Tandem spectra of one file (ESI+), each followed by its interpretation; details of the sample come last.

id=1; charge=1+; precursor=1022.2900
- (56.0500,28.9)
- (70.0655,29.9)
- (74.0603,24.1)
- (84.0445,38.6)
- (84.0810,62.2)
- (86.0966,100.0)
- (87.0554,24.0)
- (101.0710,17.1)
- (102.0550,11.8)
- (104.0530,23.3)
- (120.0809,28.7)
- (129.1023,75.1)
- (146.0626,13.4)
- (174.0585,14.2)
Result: By mass alone: 129.1023 C6H13N2O+, 120.0809 C8H10N+, 102.0550 C4H8NO2+, 101.0710 C4H9N2O+, 87.0554 C3H7N2O+, 86.0966 C5H12N+, 84.0810 C5H10N+, 84.0445 C4H6NO+, 74.0603 C3H8NO+, 70.0655 C4H8N+, 56.0500 C3H6N+. Commonly read as 120.0809 (phenylalanine immonium), 86.0966 (leucine or isoleucine immonium), 84.0810 (lysine or pipecolate immonium), though other structures fit. tR 4.2 min.

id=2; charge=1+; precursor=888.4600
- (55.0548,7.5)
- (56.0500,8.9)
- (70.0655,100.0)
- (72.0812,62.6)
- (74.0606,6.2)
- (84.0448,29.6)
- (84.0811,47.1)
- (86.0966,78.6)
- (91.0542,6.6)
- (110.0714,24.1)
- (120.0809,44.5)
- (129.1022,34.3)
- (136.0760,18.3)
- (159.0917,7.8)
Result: By mass alone: 159.0917 C10H11N2+, 136.0760 C8H10NO+, 129.1022 C6H13N2O+, 120.0809 C8H10N+, 110.0714 C5H8N3+, 91.0542 C7H7+, 86.0966 C5H12N+, 84.0811 C5H10N+, 84.0448 C4H6NO+, 74.0606 C3H8NO+, 72.0812 C4H10N+, 70.0655 C4H8N+, 56.0500 C3H6N+, 55.0548 C4H7+. Commonly read as 136.0760 (tyrosine immonium), 120.0809 (phenylalanine immonium), 110.0714 (histidine immonium), though other structures fit. tR 5.0 min.

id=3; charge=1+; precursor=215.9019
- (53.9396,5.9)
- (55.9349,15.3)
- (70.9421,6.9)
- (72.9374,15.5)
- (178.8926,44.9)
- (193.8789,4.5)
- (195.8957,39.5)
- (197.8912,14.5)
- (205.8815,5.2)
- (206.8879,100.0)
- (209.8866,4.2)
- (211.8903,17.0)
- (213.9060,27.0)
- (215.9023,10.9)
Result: Reads as inorganic or metal-containing ion. (p = 0.65). tR 12.3 min.

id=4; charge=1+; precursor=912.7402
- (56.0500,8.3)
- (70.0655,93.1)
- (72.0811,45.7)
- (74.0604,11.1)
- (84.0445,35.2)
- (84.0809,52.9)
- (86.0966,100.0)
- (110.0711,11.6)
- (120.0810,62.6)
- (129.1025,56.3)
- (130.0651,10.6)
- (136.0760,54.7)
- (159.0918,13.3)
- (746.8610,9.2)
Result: By mass alone: 159.0918 C10H11N2+, 136.0760 C8H10NO+, 130.0651 C9H8N+, 129.1025 C6H13N2O+, 120.0810 C8H10N+, 110.0711 C5H8N3+, 86.0966 C5H12N+, 84.0809 C5H10N+, 84.0445 C4H6NO+, 74.0604 C3H8NO+, 72.0811 C4H10N+, 70.0655 C4H8N+, 56.0500 C3H6N+. Commonly read as 136.0760 (tyrosine immonium), 120.0810 (phenylalanine immonium), 86.0966 (leucine or isoleucine immonium), though other structures fit. tR 4.7 min.

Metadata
Organism: Mus musculus
Instrument: Q Exactive
Extract: methanol-water (1:1)
Method: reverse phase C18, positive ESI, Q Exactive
Material: gallbladder
Data set: ABX 3D Mouse Plates 1-16
